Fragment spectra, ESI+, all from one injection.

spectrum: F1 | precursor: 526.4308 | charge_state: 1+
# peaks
54.0136  2
57.0701  40 [C4H9+]
59.0490  2
69.0698  5 [C5H9+]
71.0854  30 [C5H11+]
83.0854  2
85.1008  15 [C6H13+]
87.0438  5 [C4H7O2+]
89.0595  100
92.9436  3
97.1007  3
117.0911  3
133.0856  64
177.1118  10
191.1086  2
227.2004  13 [C14H27O2+]
$$$$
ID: [M+NH4]+ of C27H56O8; a weak lead is CCCCCCCCCCCCCOCCOCCOCCOCCOCCOCCOCCO or something close to it. Likely class: Organooxygen compounds. It comes off at 670 s.
Possible structures for C27H56O8 [M+NH4]+ (probability): CCCCCCCCCCCCCOCCOCCOCCOCCOCCOCCOCCO 69%; CC(C)CCCCCCCCCCOCCOCCOCCOCCOCCOCCOCCO 4%; something else 27%

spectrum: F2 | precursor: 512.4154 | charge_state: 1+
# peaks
57.0702  21 [C4H9+]
59.0493  3
69.0696  2
71.0855  15 [C5H11+]
73.0645  3
85.1009  8 [C6H13+]
87.0437  4
89.0596  100 [C4H9O2+]
90.0629  2
101.0599  2
133.0858  56 [C6H13O3+]
177.1123  6 [C8H17O4+]
312.9866  2
330.0837  2
457.3890  2
$$$$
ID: [M+NH4]+ of C26H54O8; a weak lead is Dodecylheptaglycol, CCCCCCCCCCCCOCCOCCOCCOCCOCCOCCOCCO or something close to it. Likely class: Organooxygen compounds. It comes off at 670 s.
Possible structures for C26H54O8 [M+NH4]+ (probability): Dodecylheptaglycol, CCCCCCCCCCCCOCCOCCOCCOCCOCCOCCOCCO 52%; something else 48%

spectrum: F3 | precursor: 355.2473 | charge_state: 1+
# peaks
57.0336  7 [C3H5O+]
57.0701  45 [C4H9+]
67.0542  33 [C5H7+]
69.0697  12 [C5H9+]
71.0492  8 [C4H7O+]
71.0855  43 [C5H11+]
75.0261  12
79.0542  9 [C6H7+]
81.0699  70 [C6H9+]
83.0492  8 [C5H7O+]
85.1011  23 [C6H13+]
91.0539  14 [C7H7+]
93.0697  25 [C7H9+]
95.0854  100 [C7H11+]
97.1013  7 [C7H13+]
107.0855  11 [C8H11+]
109.1013  34 [C8H13+]
119.0854  13 [C9H11+]
121.1011  8 [C9H13+]
123.1167  27 [C9H15+]
133.1012  32 [C10H13+]
147.1165  14 [C11H15+]
151.1480  7 [C11H19+]
159.1174  11 [C12H15+]
161.0959  57 [C11H13O+]
165.0905  11 [C10H13O2+]
175.1469  10 [C13H19+]
176.1196  9
177.0908  68 [C11H13O2+]
179.1076  7
231.2118  13 [C17H27+]
249.1834  49 [C16H25O2+]
249.2228  21
277.2162  25 [C18H29O2+ loss of C2H6O3]
290.8889  11
291.2313  24 [C19H31O2+ loss of CH2O2 + H2O]
$$$$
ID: Ion formula probably C20H35O5+. The call may need more than this one scan. It comes off at 671 s.

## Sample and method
The study covers: Bacteria, Fungi
Instrument: Q Exactive Plus
Study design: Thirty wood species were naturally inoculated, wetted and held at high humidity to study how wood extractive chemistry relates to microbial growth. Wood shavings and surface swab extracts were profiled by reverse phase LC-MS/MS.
Material: wood shavings extract
Method: reverse phase LC-MS/MS, Q Exactive Plus
Extract: 50% methanol soak
Title: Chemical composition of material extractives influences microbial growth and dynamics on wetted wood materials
